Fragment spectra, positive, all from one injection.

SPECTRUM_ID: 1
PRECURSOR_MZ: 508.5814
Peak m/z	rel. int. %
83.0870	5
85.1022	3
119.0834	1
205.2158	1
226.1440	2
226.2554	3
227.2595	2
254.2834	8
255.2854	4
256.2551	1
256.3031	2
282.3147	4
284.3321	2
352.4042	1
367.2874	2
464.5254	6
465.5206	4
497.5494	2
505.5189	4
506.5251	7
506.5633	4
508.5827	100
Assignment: Tentative composition C35H74N+. This spectrum alone may not be enough to confirm it. RT = 433 s

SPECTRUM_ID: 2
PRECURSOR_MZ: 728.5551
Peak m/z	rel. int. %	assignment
79.0543	27	C6H7+
81.0713	29	C6H9+
83.0856	47	C6H11+
91.0550	21	C7H7+
93.0701	36	C7H9+
95.0844	42	C7H11+
97.1007	26	C7H13+
107.0855	15	C8H11+
121.1017	25	C9H13+
135.1158	13	C10H15+
155.0124	19
184.0746	21
266.2856	13	C18H36N+
292.3050	19
308.2961	20	C20H38NO+
337.2797	32
339.2899	100	C21H39O3+
363.2916	17	C23H39O3+
364.2543	23
367.3257	15
390.2749	14	C20H41NO4P+
728.5579	14	C41H79NO7P+ precursor
Assignment: Probably PE O-36:3, C41H78NO7P, as [M+H]+. RT = 496 s

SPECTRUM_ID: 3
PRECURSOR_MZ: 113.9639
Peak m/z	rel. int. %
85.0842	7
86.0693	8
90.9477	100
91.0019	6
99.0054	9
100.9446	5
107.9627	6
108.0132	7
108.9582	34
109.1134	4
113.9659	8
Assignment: Likely inorganic or metal-containing ion. RT = 552 s

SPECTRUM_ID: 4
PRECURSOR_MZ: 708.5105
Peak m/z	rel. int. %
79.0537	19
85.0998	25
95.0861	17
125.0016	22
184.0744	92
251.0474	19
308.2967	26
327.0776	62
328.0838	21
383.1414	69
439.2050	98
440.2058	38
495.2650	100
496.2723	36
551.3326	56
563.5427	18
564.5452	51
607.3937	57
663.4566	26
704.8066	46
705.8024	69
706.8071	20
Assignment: Mass differences fit C2H7N to 663.4566. By mass alone: 95.0861 C7H11+. Ranked ion formulas (unconfirmed): C37H76NO7P2+ (score 0.21, explains 77%). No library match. RT = 433 s

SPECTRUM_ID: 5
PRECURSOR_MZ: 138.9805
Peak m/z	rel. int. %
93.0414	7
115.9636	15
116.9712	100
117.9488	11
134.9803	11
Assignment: Likely inorganic or metal-containing ion. This scan alone may not settle the call. RT = 532 s

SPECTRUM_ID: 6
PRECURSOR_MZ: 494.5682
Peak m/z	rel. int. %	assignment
83.0860	4	C6H11+
84.0814	4
85.1010	7	C6H13+
86.0989	5
97.1032	4
101.0620	3
184.0999	3
197.2124	3
211.2481	5
226.2531	14	C15H32N+
227.2576	4
238.2492	3
242.2849	3	C16H36N+
251.0302	3
254.2871	42	C17H36N+
255.2984	4
256.2651	5
271.3154	3
282.3162	12	C19H40N+
308.0100	4
464.5174	12	C32H66N+ (loss of C2H6)
494.5689	100	C34H72N+ precursor
Assignment: Tentative composition C34H72N+. This scan alone may not settle the call. RT = 517 s

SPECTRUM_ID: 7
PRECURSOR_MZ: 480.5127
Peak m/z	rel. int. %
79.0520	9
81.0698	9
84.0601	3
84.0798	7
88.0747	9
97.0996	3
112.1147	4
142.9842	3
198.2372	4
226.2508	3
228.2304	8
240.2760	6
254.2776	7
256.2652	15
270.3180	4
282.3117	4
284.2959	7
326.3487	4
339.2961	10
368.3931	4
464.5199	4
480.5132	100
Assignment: Tentative composition C32H66NO+. This scan alone may not settle the call. RT = 457 s

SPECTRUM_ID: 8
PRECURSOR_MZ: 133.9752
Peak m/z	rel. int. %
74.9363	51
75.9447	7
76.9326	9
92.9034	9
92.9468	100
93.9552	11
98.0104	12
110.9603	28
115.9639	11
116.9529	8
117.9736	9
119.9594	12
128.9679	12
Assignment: Likely inorganic or metal-containing ion. RT = 532 s

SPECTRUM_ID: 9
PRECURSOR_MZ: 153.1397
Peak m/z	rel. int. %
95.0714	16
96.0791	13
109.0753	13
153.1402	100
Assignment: Tentative composition C9H17N2+. RT = 508 s

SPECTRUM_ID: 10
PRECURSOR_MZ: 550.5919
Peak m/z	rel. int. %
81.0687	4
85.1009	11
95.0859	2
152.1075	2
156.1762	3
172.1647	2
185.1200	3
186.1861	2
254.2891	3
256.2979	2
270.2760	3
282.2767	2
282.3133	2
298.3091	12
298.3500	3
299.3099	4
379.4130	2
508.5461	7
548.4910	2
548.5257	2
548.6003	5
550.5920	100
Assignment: Tentative composition C37H76NO+. RT = 438 s

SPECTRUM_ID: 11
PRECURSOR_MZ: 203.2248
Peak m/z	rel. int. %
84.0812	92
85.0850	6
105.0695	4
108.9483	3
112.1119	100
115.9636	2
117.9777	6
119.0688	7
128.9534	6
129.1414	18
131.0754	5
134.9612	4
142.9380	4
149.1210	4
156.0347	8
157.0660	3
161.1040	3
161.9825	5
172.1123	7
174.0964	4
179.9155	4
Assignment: Tentative composition C10H27N4+. This scan alone may not settle the call. Much of the strong signal is not assigned to this ion. RT = 547 s

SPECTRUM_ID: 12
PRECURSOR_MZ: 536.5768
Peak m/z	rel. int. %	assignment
81.0711	1
83.0856	4	C6H11+
85.0628	1
85.1009	2	C6H13+
88.0760	11	C4H10NO+
95.0838	1
97.1018	1	C7H13+
100.0741	1
102.0914	7	C5H12NO+
116.1079	3	C6H14NO+
130.1223	1
200.2002	1
254.2843	1	C17H36N+
282.2795	1
284.2956	33	C18H38NO+
285.3007	4
312.3288	1
341.3579	1
492.5481	1
533.5477	5
534.5524	1
536.5760	100	C36H74NO+ precursor
Assignment: [M+H]+ of C36H73NO; a weak lead is N-octadecyloctadecanamide, CCCCCCCCCCCCCCCCCCNC(=O)CCCCCCCCCCCCCCCCC or something close to it. Class: Fatty Acyls. RT = 474 s.
Structure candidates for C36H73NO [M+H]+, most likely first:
0.51 N-octadecyloctadecanamide, CCCCCCCCCCCCCCCCCCNC(=O)CCCCCCCCCCCCCCCCC
0.03 CCCCCCCCCCCCCCCCCCNC(=O)CCCCCCCCCCCCCCC(C)C (in silico)
0.46 other

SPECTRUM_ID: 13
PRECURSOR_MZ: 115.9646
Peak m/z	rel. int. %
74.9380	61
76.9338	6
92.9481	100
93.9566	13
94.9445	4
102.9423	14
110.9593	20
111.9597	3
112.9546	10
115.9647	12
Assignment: Likely inorganic or metal-containing ion. RT = 533 s

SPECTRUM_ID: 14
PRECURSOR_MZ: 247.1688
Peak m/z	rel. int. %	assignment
80.0565	3
81.0702	3
83.0623	21
83.1025	3
85.0524	6
95.0860	6	C7H11+
96.0822	4
97.1021	3
110.0931	3
111.1074	4
124.0884	100
125.0888	5
127.0723	21
133.0759	3
148.0879	21
148.1208	3
149.0909	5
155.0223	3
165.1155	4
176.0934	4
193.1196	11
199.1230	3
Assignment: Tentative composition C16H23O2+. RT = 527 s

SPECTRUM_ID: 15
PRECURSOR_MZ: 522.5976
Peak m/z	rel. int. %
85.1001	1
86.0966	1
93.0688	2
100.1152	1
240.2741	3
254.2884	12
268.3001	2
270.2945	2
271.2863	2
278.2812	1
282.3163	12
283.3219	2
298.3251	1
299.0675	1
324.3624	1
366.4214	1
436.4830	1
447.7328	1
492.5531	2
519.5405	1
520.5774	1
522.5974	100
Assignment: Tentative composition C36H76N+. RT = 493 s

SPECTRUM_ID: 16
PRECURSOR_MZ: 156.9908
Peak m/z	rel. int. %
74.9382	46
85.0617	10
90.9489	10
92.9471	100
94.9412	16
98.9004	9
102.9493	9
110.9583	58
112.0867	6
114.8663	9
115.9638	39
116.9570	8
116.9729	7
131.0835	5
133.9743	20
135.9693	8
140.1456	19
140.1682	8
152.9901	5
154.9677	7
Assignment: Likely inorganic or metal-containing ion. RT = 536 s

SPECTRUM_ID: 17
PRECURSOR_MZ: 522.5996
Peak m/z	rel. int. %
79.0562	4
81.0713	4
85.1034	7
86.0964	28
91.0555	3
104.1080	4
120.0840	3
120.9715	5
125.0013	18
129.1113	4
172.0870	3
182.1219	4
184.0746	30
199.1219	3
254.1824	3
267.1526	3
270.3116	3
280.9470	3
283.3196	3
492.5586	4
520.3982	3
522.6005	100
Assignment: By mass alone: 104.1080 C5H14NO+, 91.0555 C7H7+, 86.0964 C5H12N+, 81.0713 C6H9+. Formula: undetermined. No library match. RT = 528 s

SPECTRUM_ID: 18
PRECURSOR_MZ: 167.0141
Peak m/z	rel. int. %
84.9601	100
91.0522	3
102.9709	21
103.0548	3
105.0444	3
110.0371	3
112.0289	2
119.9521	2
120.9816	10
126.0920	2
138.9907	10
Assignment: Likely inorganic or metal-containing ion. RT = 555 s

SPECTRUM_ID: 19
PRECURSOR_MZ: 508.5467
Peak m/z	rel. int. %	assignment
83.0855	1	C6H11+
85.1017	3	C6H13+
86.0593	1
88.0755	11	C4H10NO+
97.1025	1
102.0918	5	C5H12NO+
116.1089	2
144.1378	1	C8H18NO+
214.2186	1
226.2553	1	C15H32N+
254.2882	2
256.2651	21	C16H34NO+
257.2676	4
268.2987	1
270.3082	1
284.2963	14	C18H38NO+
285.2975	2
326.3394	1
354.3699	1
464.5202	1	C32H66N+ (loss of C2H4O)
506.5241	1
508.5463	100	C34H70NO+ precursor
Assignment: [M+H]+ of C34H69NO; a weak lead is N-octadecylhexadecanamide, CCCCCCCCCCCCCCCCCCNC(=O)CCCCCCCCCCCCCCC or something close to it. Class: Fatty Acyls. RT = 444 s.
Structure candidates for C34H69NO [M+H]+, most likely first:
0.50 N-octadecylhexadecanamide, CCCCCCCCCCCCCCCCCCNC(=O)CCCCCCCCCCCCCCC
0.10 N-hexadecyloctadecanamide, CCCCCCCCCCCCCCCCCC(=O)NCCCCCCCCCCCCCCCC
0.40 other

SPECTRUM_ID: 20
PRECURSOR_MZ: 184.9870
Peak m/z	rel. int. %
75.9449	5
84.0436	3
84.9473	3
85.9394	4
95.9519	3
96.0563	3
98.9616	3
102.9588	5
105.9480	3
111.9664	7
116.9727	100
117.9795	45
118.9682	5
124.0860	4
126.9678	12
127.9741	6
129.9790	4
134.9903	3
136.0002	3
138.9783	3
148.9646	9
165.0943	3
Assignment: Likely inorganic or metal-containing ion. RT = 530 s

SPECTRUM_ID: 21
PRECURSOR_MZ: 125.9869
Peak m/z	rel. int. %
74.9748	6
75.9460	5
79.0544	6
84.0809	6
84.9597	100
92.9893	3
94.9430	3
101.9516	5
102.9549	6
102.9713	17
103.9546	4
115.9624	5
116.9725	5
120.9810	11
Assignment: Likely inorganic or metal-containing ion. RT = 554 s

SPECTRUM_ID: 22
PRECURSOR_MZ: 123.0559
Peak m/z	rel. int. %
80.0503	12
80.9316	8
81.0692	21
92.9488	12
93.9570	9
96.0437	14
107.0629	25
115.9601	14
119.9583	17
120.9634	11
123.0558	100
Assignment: Tentative composition C6H7N2O+. This scan alone may not settle the call. RT = 530 s

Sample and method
The study covers: Mus musculus, Trypanosoma cruzi
Acquired on: maXis
Study: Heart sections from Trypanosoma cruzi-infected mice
